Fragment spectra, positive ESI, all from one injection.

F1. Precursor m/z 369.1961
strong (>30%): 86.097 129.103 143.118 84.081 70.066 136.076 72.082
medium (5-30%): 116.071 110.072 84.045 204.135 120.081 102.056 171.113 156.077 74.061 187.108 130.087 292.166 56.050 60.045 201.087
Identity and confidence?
By mass alone: 156.077 C6H10N3O2+, 120.081 C8H10N+, 116.071 C5H10NO2+, 110.072 C5H8N3+, 102.056 C4H8NO2+, 86.097 C5H12N+, 84.081 C5H10N+, 84.045 C4H6NO+, 74.061 C3H8NO+, 72.082 C4H10N+, 70.066 C4H8N+, 60.045 C2H6NO+, 56.050 C3H6N+. Candidate ion formulas, none certain: C17H29N4O3S+, score 0.19. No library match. tR 7.7 min.

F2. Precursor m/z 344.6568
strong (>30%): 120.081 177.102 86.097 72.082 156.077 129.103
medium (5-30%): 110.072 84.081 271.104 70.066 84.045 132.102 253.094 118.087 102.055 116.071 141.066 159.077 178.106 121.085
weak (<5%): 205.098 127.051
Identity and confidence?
By mass alone: 141.066 C6H9N2O2+, 120.081 C8H10N+, 118.087 C5H12NO2+, 116.071 C5H10NO2+, 110.072 C5H8N3+, 102.055 C4H8NO2+, 86.097 C5H12N+, 84.081 C5H10N+, 84.045 C4H6NO+, 72.082 C4H10N+, 70.066 C4H8N+. No formula scored well. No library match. tR 7.7 min.

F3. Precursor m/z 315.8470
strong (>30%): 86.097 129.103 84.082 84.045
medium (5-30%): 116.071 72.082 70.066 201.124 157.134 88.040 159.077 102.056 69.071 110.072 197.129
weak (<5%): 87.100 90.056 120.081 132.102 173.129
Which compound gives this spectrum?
By mass alone: 102.056 C4H8NO2+, 88.040 C3H6NO2+, 86.097 C5H12N+, 84.082 C5H10N+, 84.045 C4H6NO+, 72.082 C4H10N+, 70.066 C4H8N+, 69.071 C5H9+. No formula scored well. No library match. tR 7.8 min.

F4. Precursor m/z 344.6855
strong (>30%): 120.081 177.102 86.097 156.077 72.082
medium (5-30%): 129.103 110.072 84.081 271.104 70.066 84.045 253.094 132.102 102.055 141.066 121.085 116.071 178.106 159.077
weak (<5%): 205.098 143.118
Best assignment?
By mass alone: 141.066 C6H9N2O2+, 120.081 C8H10N+, 116.071 C5H10NO2+, 110.072 C5H8N3+, 102.055 C4H8NO2+, 86.097 C5H12N+, 84.081 C5H10N+, 84.045 C4H6NO+, 72.082 C4H10N+, 70.066 C4H8N+. No formula scored well. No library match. tR 7.8 min.

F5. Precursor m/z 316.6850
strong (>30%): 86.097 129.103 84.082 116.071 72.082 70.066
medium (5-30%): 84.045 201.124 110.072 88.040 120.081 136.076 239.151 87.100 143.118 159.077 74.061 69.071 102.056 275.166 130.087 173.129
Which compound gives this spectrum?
By mass alone: 116.071 C5H10NO2+, 102.056 C4H8NO2+, 88.040 C3H6NO2+, 86.097 C5H12N+, 84.082 C5H10N+, 84.045 C4H6NO+, 74.061 C3H8NO+, 72.082 C4H10N+, 70.066 C4H8N+, 69.071 C5H9+. No formula scored well. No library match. tR 7.8 min.

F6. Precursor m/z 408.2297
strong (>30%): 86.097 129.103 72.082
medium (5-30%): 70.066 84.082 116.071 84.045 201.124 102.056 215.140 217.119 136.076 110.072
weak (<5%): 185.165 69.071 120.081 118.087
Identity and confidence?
By mass alone: 116.071 C5H10NO2+, 102.056 C4H8NO2+, 86.097 C5H12N+, 84.082 C5H10N+, 84.045 C4H6NO+, 72.082 C4H10N+, 70.066 C4H8N+. Candidate ion formulas, none certain: C24H30N3O3+, score 0.19. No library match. tR 7.8 min.

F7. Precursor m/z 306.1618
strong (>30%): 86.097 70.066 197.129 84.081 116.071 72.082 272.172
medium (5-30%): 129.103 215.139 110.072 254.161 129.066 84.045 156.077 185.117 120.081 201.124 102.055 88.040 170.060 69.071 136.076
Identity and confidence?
By mass alone: 129.066 C5H9N2O2+, 120.081 C8H10N+, 110.072 C5H8N3+, 102.055 C4H8NO2+, 88.040 C3H6NO2+, 86.097 C5H12N+, 84.081 C5H10N+, 84.045 C4H6NO+, 72.082 C4H10N+, 70.066 C4H8N+, 69.071 C5H9+. No formula scored well. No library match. tR 7.8 min.

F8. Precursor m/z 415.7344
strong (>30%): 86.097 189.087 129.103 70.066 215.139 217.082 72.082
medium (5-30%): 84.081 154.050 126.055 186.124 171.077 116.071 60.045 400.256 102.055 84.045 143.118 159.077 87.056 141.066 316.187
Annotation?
By mass alone: 171.077 C7H11N2O3+, 159.077 C6H11N2O3+, 141.066 C6H9N2O2+, 116.071 C5H10NO2+, 102.055 C4H8NO2+, 87.056 C3H7N2O+, 86.097 C5H12N+, 84.081 C5H10N+, 84.045 C4H6NO+, 72.082 C4H10N+, 70.066 C4H8N+, 60.045 C2H6NO+. No formula scored well. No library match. tR 7.8 min.

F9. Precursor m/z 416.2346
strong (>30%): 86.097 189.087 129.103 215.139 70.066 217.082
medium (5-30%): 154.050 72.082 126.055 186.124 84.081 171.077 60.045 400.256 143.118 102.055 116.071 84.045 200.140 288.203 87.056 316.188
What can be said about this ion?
By mass alone: 171.077 C7H11N2O3+, 116.071 C5H10NO2+, 102.055 C4H8NO2+, 87.056 C3H7N2O+, 86.097 C5H12N+, 84.081 C5H10N+, 84.045 C4H6NO+, 72.082 C4H10N+, 70.066 C4H8N+, 60.045 C2H6NO+. No formula scored well. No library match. tR 7.9 min.

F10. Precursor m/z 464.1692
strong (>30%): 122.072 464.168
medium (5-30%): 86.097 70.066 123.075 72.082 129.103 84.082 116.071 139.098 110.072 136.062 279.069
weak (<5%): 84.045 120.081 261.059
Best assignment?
By mass alone: 139.098 C6H11N4+, 122.072 C6H8N3+, 116.071 C5H10NO2+, 110.072 C5H8N3+, 86.097 C5H12N+, 84.082 C5H10N+, 72.082 C4H10N+, 70.066 C4H8N+. No formula scored well. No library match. tR 7.9 min.

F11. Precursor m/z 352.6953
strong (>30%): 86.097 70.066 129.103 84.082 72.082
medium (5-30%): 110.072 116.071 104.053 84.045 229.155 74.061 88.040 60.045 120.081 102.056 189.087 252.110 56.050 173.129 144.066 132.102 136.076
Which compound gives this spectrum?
By mass alone: 144.066 C6H10NO3+, 120.081 C8H10N+, 116.071 C5H10NO2+, 110.072 C5H8N3+, 102.056 C4H8NO2+, 88.040 C3H6NO2+, 86.097 C5H12N+, 84.082 C5H10N+, 84.045 C4H6NO+, 74.061 C3H8NO+, 72.082 C4H10N+, 70.066 C4H8N+, 60.045 C2H6NO+, 56.050 C3H6N+. No formula scored well. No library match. tR 7.9 min.

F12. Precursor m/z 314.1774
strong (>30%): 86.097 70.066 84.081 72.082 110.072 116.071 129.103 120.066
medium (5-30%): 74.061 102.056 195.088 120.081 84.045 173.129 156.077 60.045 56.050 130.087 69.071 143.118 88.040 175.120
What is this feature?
By mass alone: 120.081 C8H10N+, 120.066 C4H10NO3+, 116.071 C5H10NO2+, 110.072 C5H8N3+, 102.056 C4H8NO2+, 88.040 C3H6NO2+, 86.097 C5H12N+, 84.081 C5H10N+, 84.045 C4H6NO+, 74.061 C3H8NO+, 72.082 C4H10N+, 70.066 C4H8N+, 69.071 C5H9+, 60.045 C2H6NO+, 56.050 C3H6N+. Candidate ion formulas, none certain: C16H28NO3S+, score 0.12. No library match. tR 7.9 min.

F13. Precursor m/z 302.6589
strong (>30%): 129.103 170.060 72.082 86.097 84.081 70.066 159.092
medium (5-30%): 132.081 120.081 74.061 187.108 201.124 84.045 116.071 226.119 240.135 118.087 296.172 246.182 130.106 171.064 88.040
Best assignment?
By mass alone: 88.040 C3H6NO2+, 86.097 C5H12N+, 84.081 C5H10N+, 84.045 C4H6NO+, 74.061 C3H8NO+, 72.082 C4H10N+, 70.066 C4H8N+. No formula scored well. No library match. tR 7.9 min.

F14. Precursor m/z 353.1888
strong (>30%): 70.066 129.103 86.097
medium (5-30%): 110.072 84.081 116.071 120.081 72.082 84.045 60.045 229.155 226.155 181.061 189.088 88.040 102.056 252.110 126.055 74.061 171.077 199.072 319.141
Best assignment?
By mass alone: 171.077 C7H11N2O3+, 120.081 C8H10N+, 116.071 C5H10NO2+, 110.072 C5H8N3+, 102.056 C4H8NO2+, 88.040 C3H6NO2+, 86.097 C5H12N+, 84.081 C5H10N+, 84.045 C4H6NO+, 74.061 C3H8NO+, 72.082 C4H10N+, 70.066 C4H8N+, 60.045 C2H6NO+. No formula scored well. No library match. tR 7.9 min.

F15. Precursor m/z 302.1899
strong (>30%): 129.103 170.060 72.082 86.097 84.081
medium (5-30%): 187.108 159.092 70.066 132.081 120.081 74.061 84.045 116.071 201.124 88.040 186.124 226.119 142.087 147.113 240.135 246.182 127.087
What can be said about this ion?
By mass alone: 147.113 C6H15N2O2+, 132.081 C9H10N+, 120.081 C8H10N+, 116.071 C5H10NO2+, 88.040 C3H6NO2+, 86.097 C5H12N+, 84.081 C5H10N+, 84.045 C4H6NO+, 74.061 C3H8NO+, 72.082 C4H10N+, 70.066 C4H8N+. No formula scored well. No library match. tR 7.9 min.

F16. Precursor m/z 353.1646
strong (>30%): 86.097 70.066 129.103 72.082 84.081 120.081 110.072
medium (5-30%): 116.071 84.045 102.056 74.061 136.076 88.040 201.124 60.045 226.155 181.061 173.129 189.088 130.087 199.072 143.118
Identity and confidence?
By mass alone: 120.081 C8H10N+, 116.071 C5H10NO2+, 110.072 C5H8N3+, 102.056 C4H8NO2+, 88.040 C3H6NO2+, 86.097 C5H12N+, 84.081 C5H10N+, 84.045 C4H6NO+, 74.061 C3H8NO+, 72.082 C4H10N+, 70.066 C4H8N+, 60.045 C2H6NO+. Candidate ion formulas, none certain: C16H25N4O3S+, score 0.19. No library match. tR 7.9 min.

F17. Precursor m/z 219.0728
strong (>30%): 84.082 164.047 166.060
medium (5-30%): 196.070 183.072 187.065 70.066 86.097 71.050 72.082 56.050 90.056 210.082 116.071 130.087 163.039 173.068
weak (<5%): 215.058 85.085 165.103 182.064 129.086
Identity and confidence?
By mass alone: 116.071 C5H10NO2+, 90.056 C3H8NO2+, 84.082 C5H10N+. No formula scored well. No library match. tR 8.0 min.

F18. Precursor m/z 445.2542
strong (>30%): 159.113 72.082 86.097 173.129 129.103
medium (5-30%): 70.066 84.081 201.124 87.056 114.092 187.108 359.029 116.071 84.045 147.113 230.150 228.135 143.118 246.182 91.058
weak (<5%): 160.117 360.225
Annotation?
By mass alone: 147.113 C6H15N2O2+, 116.071 C5H10NO2+, 114.092 C6H12NO+, 87.056 C3H7N2O+, 86.097 C5H12N+, 84.081 C5H10N+, 84.045 C4H6NO+, 72.082 C4H10N+, 70.066 C4H8N+. No formula scored well. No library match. tR 8.0 min.

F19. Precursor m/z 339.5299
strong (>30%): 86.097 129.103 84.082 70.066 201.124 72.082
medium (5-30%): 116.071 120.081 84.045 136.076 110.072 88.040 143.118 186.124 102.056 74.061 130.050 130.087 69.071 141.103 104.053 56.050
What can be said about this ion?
By mass alone: 130.050 C5H8NO3+, 120.081 C8H10N+, 116.071 C5H10NO2+, 102.056 C4H8NO2+, 88.040 C3H6NO2+, 86.097 C5H12N+, 84.082 C5H10N+, 84.045 C4H6NO+, 74.061 C3H8NO+, 72.082 C4H10N+, 70.066 C4H8N+, 69.071 C5H9+, 56.050 C3H6N+. No formula scored well. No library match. tR 8.0 min.

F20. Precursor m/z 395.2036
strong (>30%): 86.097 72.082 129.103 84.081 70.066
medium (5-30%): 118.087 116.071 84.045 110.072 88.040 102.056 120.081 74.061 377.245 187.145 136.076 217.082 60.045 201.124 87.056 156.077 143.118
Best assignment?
By mass alone: 156.077 C6H10N3O2+, 120.081 C8H10N+, 118.087 C5H12NO2+, 116.071 C5H10NO2+, 110.072 C5H8N3+, 102.056 C4H8NO2+, 88.040 C3H6NO2+, 87.056 C3H7N2O+, 86.097 C5H12N+, 84.081 C5H10N+, 84.045 C4H6NO+, 74.061 C3H8NO+, 72.082 C4H10N+, 70.066 C4H8N+, 60.045 C2H6NO+. Candidate ion formulas, none certain: C16H31N2O9+, score 0.20. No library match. tR 8.1 min.

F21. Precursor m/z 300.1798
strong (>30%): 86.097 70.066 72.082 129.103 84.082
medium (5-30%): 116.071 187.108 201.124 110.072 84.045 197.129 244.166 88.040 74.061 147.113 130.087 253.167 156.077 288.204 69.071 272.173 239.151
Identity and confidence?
By mass alone: 147.113 C6H15N2O2+, 116.071 C5H10NO2+, 88.040 C3H6NO2+, 86.097 C5H12N+, 84.082 C5H10N+, 84.045 C4H6NO+, 74.061 C3H8NO+, 72.082 C4H10N+, 70.066 C4H8N+, 69.071 C5H9+. Candidate ion formulas, none certain: C15H26NO5+, score 0.22. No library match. tR 8.1 min.

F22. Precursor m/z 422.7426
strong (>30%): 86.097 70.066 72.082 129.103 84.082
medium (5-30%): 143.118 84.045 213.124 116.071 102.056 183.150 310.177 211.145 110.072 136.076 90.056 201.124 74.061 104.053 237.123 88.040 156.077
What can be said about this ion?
By mass alone: 156.077 C6H10N3O2+, 116.071 C5H10NO2+, 102.056 C4H8NO2+, 90.056 C3H8NO2+, 88.040 C3H6NO2+, 86.097 C5H12N+, 84.082 C5H10N+, 84.045 C4H6NO+, 74.061 C3H8NO+, 72.082 C4H10N+, 70.066 C4H8N+. No formula scored well. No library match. tR 8.1 min.

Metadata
Sample origin: Mus musculus
MS platform: Q-Exactive
Study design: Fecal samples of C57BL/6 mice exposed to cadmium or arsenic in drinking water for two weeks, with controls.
Method: nanoLC Q-Exactive positive DDA
Medium: drinking water
Strain: C57BL/6
Time: 2 weeks exposure
Material: feces
Data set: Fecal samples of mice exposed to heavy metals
